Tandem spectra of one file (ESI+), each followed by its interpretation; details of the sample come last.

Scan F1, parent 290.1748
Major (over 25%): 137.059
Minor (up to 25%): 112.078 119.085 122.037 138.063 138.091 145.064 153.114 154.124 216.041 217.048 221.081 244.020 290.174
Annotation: Tentative formulas, best first: C17H24NO3+, score 0.80. If right, neutral C17H23NO3, [M+H]+. Assuming C17H24NO3+: fragment formulas: 138.091 C8H12NO+, 137.059 C8H9O2+. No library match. RT = 5.2 min

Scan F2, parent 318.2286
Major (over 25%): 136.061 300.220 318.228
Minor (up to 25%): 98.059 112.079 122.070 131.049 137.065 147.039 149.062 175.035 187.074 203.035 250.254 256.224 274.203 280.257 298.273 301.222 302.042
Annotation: No formula scored well. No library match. RT = 5.4 min

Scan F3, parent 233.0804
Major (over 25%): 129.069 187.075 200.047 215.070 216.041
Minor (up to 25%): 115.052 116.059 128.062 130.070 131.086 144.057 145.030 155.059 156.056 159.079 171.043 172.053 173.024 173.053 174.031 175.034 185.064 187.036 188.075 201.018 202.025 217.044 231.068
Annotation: C13H13O4+; most likely C13H12O4 as [M+H]+. No structure assigned. (p = 0.86). RT = 5.4 min.
Annotated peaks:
  m/z 128.062 C10H8+•
  m/z 144.057 C10H8O+•
  m/z 171.043 C11H7O2+
  m/z 174.031 C10H6O3+•
  m/z 187.075 C12H11O2+
  m/z 200.047 C12H8O3+•
  m/z 215.070 C13H11O3+

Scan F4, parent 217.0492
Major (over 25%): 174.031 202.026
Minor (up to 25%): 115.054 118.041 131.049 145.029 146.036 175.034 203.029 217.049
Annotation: [M+H]+ of C12H8O4; probably Bergapten, COc1c2ccoc2cc2oc(=O)ccc12 or a near isomer. (p = 0.75). RT = 5.2 min.
Possible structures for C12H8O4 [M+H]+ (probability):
  Bergapten, COc1c2ccoc2cc2oc(=O)ccc12: 46%
  methoxsalen, COc1c2occc2cc2ccc(=O)oc12: 6%
  4-methoxyfuro[2,3-f]chromen-7-one, COc1cc2oc(=O)ccc2c2occc12: 6%
  something else: 42%
Annotated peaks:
  m/z 174.031 C10H6O3+•
  m/z 202.026 C11H6O4+•
  m/z 217.049 C12H9O4+ (precursor)

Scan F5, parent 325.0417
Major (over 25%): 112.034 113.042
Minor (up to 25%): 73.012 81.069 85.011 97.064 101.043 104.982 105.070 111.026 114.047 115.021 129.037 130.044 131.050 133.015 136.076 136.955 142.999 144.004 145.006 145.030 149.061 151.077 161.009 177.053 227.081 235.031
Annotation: Small ions: 81.069 C6H9+. No formula scored well. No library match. RT = 5.2 min

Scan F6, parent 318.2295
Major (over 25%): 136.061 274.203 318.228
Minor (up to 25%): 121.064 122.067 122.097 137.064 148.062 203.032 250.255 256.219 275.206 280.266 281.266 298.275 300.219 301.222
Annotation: Precursor loses H2O to 300.219. Small ions: 136.061 C5H6N5+. Often a marker: 136.061 (protonated adenine); isomers are possible. No formula scored well. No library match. RT = 5.5 min

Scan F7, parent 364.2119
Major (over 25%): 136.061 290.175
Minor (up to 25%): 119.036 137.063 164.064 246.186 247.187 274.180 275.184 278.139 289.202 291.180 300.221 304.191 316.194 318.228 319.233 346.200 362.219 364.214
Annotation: Tentative composition C20H30NO5+. RT = 5.2 min

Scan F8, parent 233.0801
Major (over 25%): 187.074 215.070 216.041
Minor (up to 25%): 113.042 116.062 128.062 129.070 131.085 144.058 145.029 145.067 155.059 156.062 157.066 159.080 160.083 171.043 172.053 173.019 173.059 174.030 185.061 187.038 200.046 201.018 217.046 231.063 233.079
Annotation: C13H13O4+; most likely C13H12O4 as [M+H]+. No structure assigned. (p = 0.86). RT = 5.4 min.
Annotated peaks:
  m/z 128.062 C10H8+•
  m/z 129.070 C10H9+
  m/z 131.085 C10H11+
  m/z 159.080 C11H11O+
  m/z 171.043 C11H7O2+
  m/z 174.030 C10H6O3+•
  m/z 187.038 C11H7O3+
  m/z 187.074 C12H11O2+
  m/z 200.046 C12H8O3+•
  m/z 215.070 C13H11O3+
  m/z 233.079 C13H13O4+ (precursor)

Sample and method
Source given for the study: food metagenome
Acquired on: maXis
Preparation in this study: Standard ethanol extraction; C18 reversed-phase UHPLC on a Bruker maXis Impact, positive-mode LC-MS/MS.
Study design: Untargeted metabolomics of diverse complex food samples, including condiments, sauces, spices and sweeteners, extracted with ethanol. The study is a survey of food chemistry with no designed group comparison.
Extract: ethanol
Method: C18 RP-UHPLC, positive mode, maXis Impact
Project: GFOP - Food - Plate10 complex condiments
